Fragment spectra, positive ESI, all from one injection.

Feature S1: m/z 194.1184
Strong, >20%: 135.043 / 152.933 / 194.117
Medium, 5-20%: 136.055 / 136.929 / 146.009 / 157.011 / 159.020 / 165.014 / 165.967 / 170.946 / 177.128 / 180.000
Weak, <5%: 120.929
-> Tentative composition C11H16NO2+. A better scan would help confirm this. RT = 433 s

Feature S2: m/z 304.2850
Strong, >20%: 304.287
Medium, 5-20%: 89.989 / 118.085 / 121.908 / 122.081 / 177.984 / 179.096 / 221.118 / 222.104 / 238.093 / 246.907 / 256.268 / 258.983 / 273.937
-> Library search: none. No confident formula. RT = 433 s

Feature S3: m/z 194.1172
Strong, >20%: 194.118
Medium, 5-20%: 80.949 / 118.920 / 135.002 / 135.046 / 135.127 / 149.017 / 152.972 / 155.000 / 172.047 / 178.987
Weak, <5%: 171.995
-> Tentative composition C11H16NO2+. RT = 434 s

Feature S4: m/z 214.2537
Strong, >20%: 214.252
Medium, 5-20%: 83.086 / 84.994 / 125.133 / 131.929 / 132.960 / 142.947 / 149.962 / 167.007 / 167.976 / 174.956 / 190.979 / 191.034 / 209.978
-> Tentative composition C14H32N+. A better scan would help confirm this. RT = 434 s

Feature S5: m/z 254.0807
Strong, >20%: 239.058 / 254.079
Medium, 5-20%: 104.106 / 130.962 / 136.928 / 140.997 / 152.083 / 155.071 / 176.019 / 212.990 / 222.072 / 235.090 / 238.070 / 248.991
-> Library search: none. No confident formula. RT = 447 s

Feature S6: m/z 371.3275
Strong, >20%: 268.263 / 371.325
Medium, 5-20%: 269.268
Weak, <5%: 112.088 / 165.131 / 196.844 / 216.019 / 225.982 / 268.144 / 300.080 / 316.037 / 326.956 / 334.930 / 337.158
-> Tentative composition C21H43N2O3+. A better scan would help confirm this. Confidence 0.82. RT = 456 s.
Peak formulas, by exact mass: m/z 371.325 precursor | m/z 268.263 C17H34NO+ loss of C4H9NO2

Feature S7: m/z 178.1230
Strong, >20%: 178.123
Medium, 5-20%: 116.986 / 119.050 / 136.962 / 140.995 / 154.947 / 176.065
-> Tentative composition C11H16NO+. A better scan would help confirm this. RT = 457 s

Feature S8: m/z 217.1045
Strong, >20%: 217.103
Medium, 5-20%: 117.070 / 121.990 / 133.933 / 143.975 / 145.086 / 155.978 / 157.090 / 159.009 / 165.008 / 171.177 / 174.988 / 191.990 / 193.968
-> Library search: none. No confident formula. RT = 458 s

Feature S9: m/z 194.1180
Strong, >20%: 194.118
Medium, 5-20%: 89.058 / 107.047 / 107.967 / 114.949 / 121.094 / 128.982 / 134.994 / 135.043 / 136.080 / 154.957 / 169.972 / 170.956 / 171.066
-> Tentative composition C11H16NO2+. A better scan would help confirm this. RT = 467 s

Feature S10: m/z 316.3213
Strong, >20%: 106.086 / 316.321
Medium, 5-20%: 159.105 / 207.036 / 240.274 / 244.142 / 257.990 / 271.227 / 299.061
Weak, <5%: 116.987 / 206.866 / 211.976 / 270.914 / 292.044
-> Tentative composition C19H42NO2+. RT = 476 s

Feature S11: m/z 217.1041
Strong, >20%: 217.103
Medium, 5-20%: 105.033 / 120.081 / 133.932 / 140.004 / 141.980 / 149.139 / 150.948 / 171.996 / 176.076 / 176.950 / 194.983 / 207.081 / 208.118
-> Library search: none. No confident formula. RT = 476 s

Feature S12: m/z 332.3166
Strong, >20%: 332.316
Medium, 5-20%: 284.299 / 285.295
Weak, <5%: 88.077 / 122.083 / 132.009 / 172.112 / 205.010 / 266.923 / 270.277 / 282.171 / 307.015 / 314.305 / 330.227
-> Tentative composition C19H42NO3+. A better scan would help confirm this. RT = 487 s

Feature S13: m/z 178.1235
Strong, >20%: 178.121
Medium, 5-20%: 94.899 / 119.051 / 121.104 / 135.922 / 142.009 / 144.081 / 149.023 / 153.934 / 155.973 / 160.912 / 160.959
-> Tentative composition C11H16NO+. A better scan would help confirm this. RT = 488 s

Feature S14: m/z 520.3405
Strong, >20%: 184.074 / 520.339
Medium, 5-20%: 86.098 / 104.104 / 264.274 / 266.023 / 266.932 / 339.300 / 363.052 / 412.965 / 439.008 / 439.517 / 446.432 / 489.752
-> Likely formula C26H50NO7P ([M+H]+, ion C26H51NO7P+). RT = 495 s

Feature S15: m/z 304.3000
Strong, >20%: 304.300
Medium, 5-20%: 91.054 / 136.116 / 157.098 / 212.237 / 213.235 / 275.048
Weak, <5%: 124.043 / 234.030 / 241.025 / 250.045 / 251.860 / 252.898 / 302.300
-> [M]+ of C21H38N; a weak lead is Benzododecinium, CCCCCCCCCCCC[N+](C)(C)Cc1ccccc1 or something close to it. RT = 497 s

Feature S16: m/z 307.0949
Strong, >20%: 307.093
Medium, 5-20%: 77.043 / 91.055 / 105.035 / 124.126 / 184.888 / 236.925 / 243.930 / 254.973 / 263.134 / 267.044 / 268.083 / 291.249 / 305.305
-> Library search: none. No confident formula. RT = 503 s

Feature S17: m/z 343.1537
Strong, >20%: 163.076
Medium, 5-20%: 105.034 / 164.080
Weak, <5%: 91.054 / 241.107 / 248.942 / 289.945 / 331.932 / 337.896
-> Tentatively Di(propylene glycol) dibenzoate, CC(COCC(C)OC(=O)c1ccccc1)OC(=O)c1ccccc1 (C20H22O5, [M+H]+). A better scan would help confirm this. Confidence 0.54. RT = 511 s.
Structure candidates for C20H22O5 [M+H]+, most likely first: 0.54 Di(propylene glycol) dibenzoate, CC(COCC(C)OC(=O)c1ccccc1)OC(=O)c1ccccc1 | 0.04 3-(3-benzoyloxypropoxy)propyl benzoate, O=C(OCCCOCCCOC(=O)c1ccccc1)c1ccccc1 | 0.03 2-(2-benzoyloxypropoxy)propyl benzoate, CC(COC(=O)c1ccccc1)OCC(C)OC(=O)c1ccccc1 | 0.39 something else
Peak formulas, by exact mass: m/z 163.076 C10H11O2+ loss of C10H12O3 | m/z 105.034 C7H5O+

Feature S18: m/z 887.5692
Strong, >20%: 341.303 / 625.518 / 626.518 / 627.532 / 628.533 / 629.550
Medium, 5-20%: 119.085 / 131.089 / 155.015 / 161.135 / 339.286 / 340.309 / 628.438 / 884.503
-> Tentative composition C47H84O13P+. Likely class: Glycerophospholipids. A better scan would help confirm this. Confidence 0.73. RT = 522 s.
Peak formulas, by exact mass: m/z 629.550 C41H73O4+ | m/z 627.532 C41H71O4+ | m/z 341.303 C21H41O3+ | m/z 340.309 C25H40+• | m/z 339.286 C21H39O3+ | m/z 119.085 C9H11+

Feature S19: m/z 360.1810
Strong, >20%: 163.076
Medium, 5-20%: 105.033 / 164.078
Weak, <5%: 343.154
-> Tentatively Di(propylene glycol) dibenzoate, CC(COCC(C)OC(=O)c1ccccc1)OC(=O)c1ccccc1 (C20H22O5, [M+NH4]+). Likely class: Benzene and substituted derivatives. Confidence 0.63. RT = 524 s.
Structure candidates for C20H22O5 [M+NH4]+, most likely first: 0.63 Di(propylene glycol) dibenzoate, CC(COCC(C)OC(=O)c1ccccc1)OC(=O)c1ccccc1 | 0.14 2-(2-benzoyloxypropoxy)propyl benzoate, CC(COC(=O)c1ccccc1)OCC(C)OC(=O)c1ccccc1 | 0.06 2-(1-benzoyloxypropan-2-yloxy)propyl benzoate, CC(COC(=O)c1ccccc1)OC(C)COC(=O)c1ccccc1 | 0.04 3-(3-benzoyloxypropoxy)propyl benzoate, O=C(OCCCOCCCOC(=O)c1ccccc1)c1ccccc1 | 0.13 something else
Peak formulas, by exact mass: m/z 163.076 C10H11O2+ loss of C10H15NO3 | m/z 105.033 C7H5O+

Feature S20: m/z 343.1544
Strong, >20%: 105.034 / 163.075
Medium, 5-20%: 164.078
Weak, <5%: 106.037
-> Tentatively Di(propylene glycol) dibenzoate, CC(COCC(C)OC(=O)c1ccccc1)OC(=O)c1ccccc1 (C20H22O5, [M+H]+). Likely class: Benzene and substituted derivatives. Confidence 0.61. RT = 524 s.
Structure candidates for C20H22O5 [M+H]+, most likely first: 0.61 Di(propylene glycol) dibenzoate, CC(COCC(C)OC(=O)c1ccccc1)OC(=O)c1ccccc1 | 0.11 2-(2-benzoyloxypropoxy)propyl benzoate, CC(COC(=O)c1ccccc1)OCC(C)OC(=O)c1ccccc1 | 0.10 3-(3-benzoyloxypropoxy)propyl benzoate, O=C(OCCCOCCCOC(=O)c1ccccc1)c1ccccc1 | 0.09 2-(1-benzoyloxypropan-2-yloxy)propyl benzoate, CC(COC(=O)c1ccccc1)OC(C)COC(=O)c1ccccc1 | 0.09 something else
Peak formulas, by exact mass: m/z 163.075 C10H11O2+ loss of C10H12O3 | m/z 105.034 C7H5O+

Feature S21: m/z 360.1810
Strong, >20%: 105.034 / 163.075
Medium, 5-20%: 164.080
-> Tentatively Di(propylene glycol) dibenzoate, CC(COCC(C)OC(=O)c1ccccc1)OC(=O)c1ccccc1 (C20H22O5, [M+NH4]+). Likely class: Benzene and substituted derivatives. Confidence 0.63. RT = 525 s.
Structure candidates for C20H22O5 [M+NH4]+, most likely first: 0.63 Di(propylene glycol) dibenzoate, CC(COCC(C)OC(=O)c1ccccc1)OC(=O)c1ccccc1 | 0.14 2-(2-benzoyloxypropoxy)propyl benzoate, CC(COC(=O)c1ccccc1)OCC(C)OC(=O)c1ccccc1 | 0.06 2-(1-benzoyloxypropan-2-yloxy)propyl benzoate, CC(COC(=O)c1ccccc1)OC(C)COC(=O)c1ccccc1 | 0.04 3-(3-benzoyloxypropoxy)propyl benzoate, O=C(OCCCOCCCOC(=O)c1ccccc1)c1ccccc1 | 0.13 something else
Peak formulas, by exact mass: m/z 163.075 C10H11O2+ loss of C10H15NO3 | m/z 105.034 C7H5O+

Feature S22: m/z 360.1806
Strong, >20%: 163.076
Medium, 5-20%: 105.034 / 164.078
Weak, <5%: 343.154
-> Tentatively Di(propylene glycol) dibenzoate, CC(COCC(C)OC(=O)c1ccccc1)OC(=O)c1ccccc1 (C20H22O5, [M+NH4]+). Likely class: Benzene and substituted derivatives. Confidence 0.62. RT = 526 s.
Structure candidates for C20H22O5 [M+NH4]+, most likely first: 0.62 Di(propylene glycol) dibenzoate, CC(COCC(C)OC(=O)c1ccccc1)OC(=O)c1ccccc1 | 0.14 2-(2-benzoyloxypropoxy)propyl benzoate, CC(COC(=O)c1ccccc1)OCC(C)OC(=O)c1ccccc1 | 0.06 2-(1-benzoyloxypropan-2-yloxy)propyl benzoate, CC(COC(=O)c1ccccc1)OC(C)COC(=O)c1ccccc1 | 0.04 3-(3-benzoyloxypropoxy)propyl benzoate, O=C(OCCCOCCCOC(=O)c1ccccc1)c1ccccc1 | 0.14 something else
Peak formulas, by exact mass: m/z 163.076 C10H11O2+ loss of C10H15NO3 | m/z 105.034 C7H5O+

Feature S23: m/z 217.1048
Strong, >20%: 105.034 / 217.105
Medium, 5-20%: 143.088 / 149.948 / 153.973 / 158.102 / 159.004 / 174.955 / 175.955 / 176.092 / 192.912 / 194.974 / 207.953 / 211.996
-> Likely inorganic or metal-containing ion. A better scan would help confirm this. Confidence 0.71. RT = 528 s

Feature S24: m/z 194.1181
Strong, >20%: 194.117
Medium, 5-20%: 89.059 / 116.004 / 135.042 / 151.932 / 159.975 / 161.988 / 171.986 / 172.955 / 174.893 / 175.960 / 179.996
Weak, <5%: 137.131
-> Composition C11H16NO2+; not identified further. A better scan would help confirm this. RT = 545 s

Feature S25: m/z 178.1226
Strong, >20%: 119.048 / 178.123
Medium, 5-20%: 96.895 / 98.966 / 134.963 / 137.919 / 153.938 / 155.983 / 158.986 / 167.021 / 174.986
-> Tentative composition C11H16NO+. RT = 546 s

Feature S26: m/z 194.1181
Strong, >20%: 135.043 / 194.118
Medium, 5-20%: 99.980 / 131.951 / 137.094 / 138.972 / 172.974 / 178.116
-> Tentative composition C11H16NO2+. RT = 547 s

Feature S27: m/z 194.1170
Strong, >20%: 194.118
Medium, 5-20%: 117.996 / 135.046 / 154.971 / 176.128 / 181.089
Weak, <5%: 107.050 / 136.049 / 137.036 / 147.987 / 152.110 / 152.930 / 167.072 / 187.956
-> Tentative composition C11H16NO2+. RT = 549 s

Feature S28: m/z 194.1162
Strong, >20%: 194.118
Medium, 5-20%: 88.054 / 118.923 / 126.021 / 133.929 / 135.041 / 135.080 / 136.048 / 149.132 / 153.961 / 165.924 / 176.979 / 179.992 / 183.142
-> Tentative composition C11H16NO2+. A better scan would help confirm this. RT = 552 s

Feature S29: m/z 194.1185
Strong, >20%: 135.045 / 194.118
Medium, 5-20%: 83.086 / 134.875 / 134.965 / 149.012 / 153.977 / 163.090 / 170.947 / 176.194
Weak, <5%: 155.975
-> Composition C11H16NO2+; not identified further. A better scan would help confirm this. RT = 553 s

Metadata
Organism or sample type: Mus musculus
Mass spectrometer: maXis
Health: autism spectrum disorder model
Study: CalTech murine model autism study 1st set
